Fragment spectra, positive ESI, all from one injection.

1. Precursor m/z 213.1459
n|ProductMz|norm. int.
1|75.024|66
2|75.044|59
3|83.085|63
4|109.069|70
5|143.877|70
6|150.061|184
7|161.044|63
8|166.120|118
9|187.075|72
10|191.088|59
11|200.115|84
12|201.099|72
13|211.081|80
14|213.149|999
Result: Low-mass fragments fit 83.085 C6H11+, 75.044 C3H7O2+. Retention time: 3.7 min.

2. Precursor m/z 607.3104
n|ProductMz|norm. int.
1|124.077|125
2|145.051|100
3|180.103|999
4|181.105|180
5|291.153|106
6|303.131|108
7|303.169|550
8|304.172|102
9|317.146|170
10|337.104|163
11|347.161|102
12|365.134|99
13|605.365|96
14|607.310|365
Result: Tentative composition C33H43N4O7+. This scan alone may not settle the call. Retention time: 3.7 min.

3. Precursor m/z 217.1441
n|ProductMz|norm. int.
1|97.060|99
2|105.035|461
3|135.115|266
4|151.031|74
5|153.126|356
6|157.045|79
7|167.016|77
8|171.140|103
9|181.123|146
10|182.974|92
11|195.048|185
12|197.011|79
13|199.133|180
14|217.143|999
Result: Tentative composition C11H21O4+. Retention time: 3.7 min.

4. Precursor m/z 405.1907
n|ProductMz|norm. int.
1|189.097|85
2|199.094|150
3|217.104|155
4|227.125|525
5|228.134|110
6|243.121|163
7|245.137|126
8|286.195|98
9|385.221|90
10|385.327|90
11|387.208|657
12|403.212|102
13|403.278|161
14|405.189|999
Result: No annotation. Retention time: 3.8 min.

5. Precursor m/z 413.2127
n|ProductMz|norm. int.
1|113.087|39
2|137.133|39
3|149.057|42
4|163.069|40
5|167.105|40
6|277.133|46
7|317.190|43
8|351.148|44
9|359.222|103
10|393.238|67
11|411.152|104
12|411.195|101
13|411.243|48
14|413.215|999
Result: Tentative composition C19H34NaO8+. Another ion of the same compound would help confirm this. Retention time: 3.8 min.

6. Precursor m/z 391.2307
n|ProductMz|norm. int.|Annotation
1|97.102|128|
2|189.111|348|C9H17O4+
3|203.126|173|
4|213.111|253|C11H17O4+
5|217.143|218|C11H21O4+
6|227.122|116|
7|245.139|480|C12H21O5+
8|274.138|102|C14H20F2O3+•
9|355.210|398|
10|373.220|999|C20H31F2O4+
11|374.225|133|
12|375.226|147|
13|389.189|225|
14|389.213|182|
Result: Tentatively Lubiprostone, CCCCC(F)(F)C1(O)CCC2C(CC(=O)C2CCCCCCC(=O)O)O1 or a related isomer (C20H32F2O5, [M+H]+). This scan alone may not settle the call. Confidence 0.65. Retention time: 3.8 min.
Possible structures for C20H32F2O5 [M+H]+ (probability): Lubiprostone, CCCCC(F)(F)C1(O)CCC2C(CC(=O)C2CCCCCCC(=O)O)O1 (36%); something else (64%)

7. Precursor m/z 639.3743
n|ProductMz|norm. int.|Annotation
1|301.152|145|C14H23NO6+•
2|333.175|148|C13H25N4O6+
3|337.099|181|
4|343.169|148|C24H23O2+
5|344.173|617|C19H24N2O4+•
6|466.232|589|C26H32N3O5+
7|467.239|410|C26H33N3O5+•
8|468.249|999|C26H34N3O5+
9|469.254|283|
10|591.322|637|
11|593.328|606|
12|594.331|260|
13|637.373|298|
14|639.375|543|precursor
Result: C35H51N4O7+; most likely C35H50N4O7 as [M+H]+. No structure assigned. Confidence 0.71. Retention time: 3.8 min.

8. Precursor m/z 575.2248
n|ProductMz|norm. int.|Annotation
1|261.108|287|C13H18NaO4+
2|262.111|45|
3|335.178|59|
4|337.104|999|C18H18NaO5+
5|338.108|230|
6|339.111|34|
7|365.132|61|
8|366.137|22|
9|528.223|21|
Result: Tentative composition C31H36NaO9+. Confidence 0.60. Retention time: 3.8 min.

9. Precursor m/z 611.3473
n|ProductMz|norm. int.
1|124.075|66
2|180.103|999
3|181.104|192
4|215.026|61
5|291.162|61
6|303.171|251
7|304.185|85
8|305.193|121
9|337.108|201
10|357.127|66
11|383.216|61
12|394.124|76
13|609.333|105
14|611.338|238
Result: Tentative composition C33H47N4O7+. This scan alone may not settle the call. Retention time: 3.8 min.

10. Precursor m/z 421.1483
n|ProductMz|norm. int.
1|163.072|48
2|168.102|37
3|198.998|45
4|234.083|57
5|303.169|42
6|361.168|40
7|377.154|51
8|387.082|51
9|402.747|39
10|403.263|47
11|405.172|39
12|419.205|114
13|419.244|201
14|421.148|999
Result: Tentative composition C20H22N4NaO5+. Another ion of the same compound would help confirm this. Retention time: 3.8 min.

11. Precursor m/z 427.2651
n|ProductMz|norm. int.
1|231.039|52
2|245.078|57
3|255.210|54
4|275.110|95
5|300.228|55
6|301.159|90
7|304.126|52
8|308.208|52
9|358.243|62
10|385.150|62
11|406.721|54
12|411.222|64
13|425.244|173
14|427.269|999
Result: Unknown. Retention time: 3.8 min.

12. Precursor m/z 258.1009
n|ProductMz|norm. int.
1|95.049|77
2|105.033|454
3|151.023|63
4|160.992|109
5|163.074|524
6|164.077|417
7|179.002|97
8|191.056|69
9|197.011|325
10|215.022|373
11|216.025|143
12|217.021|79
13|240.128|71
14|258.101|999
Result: Reads as calcium adduct ion (CaC10H20NO4+). Confidence 0.52. Retention time: 3.9 min.

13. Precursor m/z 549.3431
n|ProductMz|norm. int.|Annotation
1|225.139|85|C15H17N2+
2|227.151|39|
3|241.171|43|
4|285.161|68|C17H21N2O2+
5|299.175|999|C18H23N2O2+
6|300.182|770|C18H24N2O2+•
7|301.187|170|
8|337.105|195|C18H15N3O4+•
9|422.240|64|
10|423.251|39|
11|424.263|79|C30H34NO+
12|425.268|97|C27H37O4+
13|547.330|349|
14|549.345|734|precursor
Result: C32H45N4O4+; most likely C32H44N4O4 as [M+H]+. No structure assigned. Class: Tetrapyrroles and derivatives. This scan alone may not settle the call. Confidence 0.88. Retention time: 3.9 min.

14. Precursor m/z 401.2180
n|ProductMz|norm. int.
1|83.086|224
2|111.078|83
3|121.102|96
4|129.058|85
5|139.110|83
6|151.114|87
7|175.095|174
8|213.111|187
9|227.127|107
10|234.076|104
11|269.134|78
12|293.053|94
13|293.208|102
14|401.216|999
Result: Tentative composition C20H33O8+. This scan alone may not settle the call. Retention time: 3.9 min.

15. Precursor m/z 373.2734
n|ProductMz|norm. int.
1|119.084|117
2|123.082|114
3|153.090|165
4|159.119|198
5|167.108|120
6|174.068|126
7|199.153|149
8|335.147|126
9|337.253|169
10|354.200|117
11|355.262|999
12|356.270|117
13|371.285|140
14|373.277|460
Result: Ion formula C24H37O3+; adduct and structure open. Retention time: 4.0 min.

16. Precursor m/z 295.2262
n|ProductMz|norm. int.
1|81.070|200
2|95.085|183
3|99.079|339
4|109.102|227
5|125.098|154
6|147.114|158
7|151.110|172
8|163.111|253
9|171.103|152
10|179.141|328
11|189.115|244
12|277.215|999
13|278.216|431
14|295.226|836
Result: Ion formula C18H31O3+; adduct and structure open. Retention time: 4.0 min.

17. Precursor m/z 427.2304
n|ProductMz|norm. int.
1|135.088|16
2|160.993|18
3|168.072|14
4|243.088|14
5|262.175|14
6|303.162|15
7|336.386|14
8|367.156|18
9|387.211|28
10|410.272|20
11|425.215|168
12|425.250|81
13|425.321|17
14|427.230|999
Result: Ion formula C20H36NaO8+; adduct and structure open. Another ion of the same compound would help confirm this. Retention time: 4.0 min.

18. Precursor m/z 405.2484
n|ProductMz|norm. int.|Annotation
1|81.072|82|
2|107.084|52|C8H11+
3|125.099|115|
4|126.099|54|
5|189.114|266|
6|190.114|59|
7|217.142|169|C11H21O4+
8|227.129|180|
9|245.139|376|C12H21O5+
10|279.230|71|C18H31O2+
11|369.225|143|C20H33O6+
12|387.238|999|C20H35O7+
13|388.240|134|
14|403.204|45|
Result: Tentative composition C20H37O8+. Retention time: 4.0 min.

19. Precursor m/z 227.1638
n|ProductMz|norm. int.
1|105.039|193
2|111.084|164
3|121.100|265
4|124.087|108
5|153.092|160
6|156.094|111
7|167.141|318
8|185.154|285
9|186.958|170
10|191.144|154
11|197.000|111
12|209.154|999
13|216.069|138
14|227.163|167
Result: Ion formula C13H23O3+; adduct and structure open. Retention time: 4.1 min.

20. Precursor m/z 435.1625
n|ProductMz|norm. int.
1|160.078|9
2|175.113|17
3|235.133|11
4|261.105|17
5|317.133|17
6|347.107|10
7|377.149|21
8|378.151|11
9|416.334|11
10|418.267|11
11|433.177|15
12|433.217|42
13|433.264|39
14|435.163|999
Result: Tentative composition C20H28NaO9+. This scan alone may not settle the call. Retention time: 4.1 min.

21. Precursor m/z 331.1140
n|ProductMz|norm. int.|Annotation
1|83.086|33|C6H11+
2|95.082|33|
3|139.112|57|C9H15O+
4|149.059|819|C9H9O2+
5|150.064|77|
6|155.087|35|
7|186.130|33|
8|207.127|38|
9|225.146|42|
10|250.093|41|
11|287.158|41|
12|295.190|68|
13|329.191|43|
14|331.115|999|precursor
Result: Tentative composition C16H20NaO6+. This scan alone may not settle the call. Confidence 0.81. Retention time: 4.1 min.

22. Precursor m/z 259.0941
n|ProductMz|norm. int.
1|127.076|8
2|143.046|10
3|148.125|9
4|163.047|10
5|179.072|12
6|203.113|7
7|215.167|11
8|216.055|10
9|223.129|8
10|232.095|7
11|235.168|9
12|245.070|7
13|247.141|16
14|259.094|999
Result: Tentative composition C13H16NaO4+. This scan alone may not settle the call. Retention time: 4.1 min.

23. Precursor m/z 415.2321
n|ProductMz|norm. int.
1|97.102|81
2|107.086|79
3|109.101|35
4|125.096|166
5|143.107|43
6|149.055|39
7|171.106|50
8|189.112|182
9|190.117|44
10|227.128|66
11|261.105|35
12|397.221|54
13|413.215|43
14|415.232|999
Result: Tentative composition C21H35O8+. Retention time: 4.1 min.

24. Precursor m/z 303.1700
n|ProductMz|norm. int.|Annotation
1|81.070|79|C6H9+
2|166.087|133|
3|170.093|77|
4|198.133|54|
5|213.103|97|C13H13N2O+
6|215.117|62|C13H15N2O+
7|228.120|85|
8|243.150|621|C15H19N2O+
9|244.154|60|
10|247.171|54|
11|258.147|66|
12|265.172|60|
13|285.159|87|C17H21N2O2+
14|303.169|999|precursor
Result: C17H23N2O3+; most likely C17H22N2O3 as [M+H]+. No structure assigned. Confidence 0.81. Retention time: 4.1 min.

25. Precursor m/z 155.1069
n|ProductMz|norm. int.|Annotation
1|81.034|38|
2|83.089|34|
3|91.041|23|
4|91.053|22|
5|93.074|52|
6|95.048|85|C6H7O+
7|96.051|20|
8|97.029|20|
9|99.042|109|
10|107.082|27|
11|109.102|999|C8H13+
12|110.103|71|
13|137.096|362|C9H13O+
14|155.107|350|precursor
Result: C9H15O2+; most likely C9H14O2 as [M+H]+. No structure assigned. This scan alone may not settle the call. Confidence 0.91. Retention time: 4.1 min.
Possible structures for C9H14O2 [M+H]+ (probability): 4-methyl-2-propan-2-yl-2,3-dihydropyran-6-one, CC1=CC(=O)OC(C(C)C)C1 (34%); 2-nonen-4-olide, CCCCCC1C=CC(=O)O1 (14%); 2-butan-2-yl-2,3-dihydropyran-6-one, CCC(C)C1CC=CC(=O)O1 (3%); 2-butyl-3-methyl-2H-furan-5-one, CCCCC1OC(=O)C=C1C (3%); 2-(3-methylcyclohexen-1-yl)acetic acid, CC1C=C(CC(=O)O)CCC1 (3%); something else (43%)

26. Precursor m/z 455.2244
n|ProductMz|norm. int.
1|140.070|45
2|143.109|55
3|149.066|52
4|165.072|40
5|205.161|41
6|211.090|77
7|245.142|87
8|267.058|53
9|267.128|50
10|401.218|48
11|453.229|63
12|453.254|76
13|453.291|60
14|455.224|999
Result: Tentative composition C21H36NaO9+. This scan alone may not settle the call. Retention time: 4.2 min.

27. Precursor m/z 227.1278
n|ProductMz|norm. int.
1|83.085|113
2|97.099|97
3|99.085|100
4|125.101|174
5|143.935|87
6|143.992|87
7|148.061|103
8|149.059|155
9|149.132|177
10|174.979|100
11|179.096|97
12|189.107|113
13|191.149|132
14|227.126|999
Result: Tentative composition C12H19O4+. May be an in-source fragment. Retention time: 4.2 min.

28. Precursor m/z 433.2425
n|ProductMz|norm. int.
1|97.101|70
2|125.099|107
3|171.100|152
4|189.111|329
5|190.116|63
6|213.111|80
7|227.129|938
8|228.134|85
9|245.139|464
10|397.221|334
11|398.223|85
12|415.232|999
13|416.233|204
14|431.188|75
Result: Tentative composition C21H37O9+. This scan alone may not settle the call. Retention time: 4.2 min.

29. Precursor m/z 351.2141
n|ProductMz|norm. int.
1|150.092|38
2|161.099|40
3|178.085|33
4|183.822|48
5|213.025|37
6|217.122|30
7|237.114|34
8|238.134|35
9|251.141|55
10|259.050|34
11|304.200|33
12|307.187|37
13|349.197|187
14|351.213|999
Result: No annotation. Retention time: 4.3 min.

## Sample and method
Organism or sample type: Homo sapiens
Acquired on: maXis
Run details: material: feces
Title: Danone fermentation study
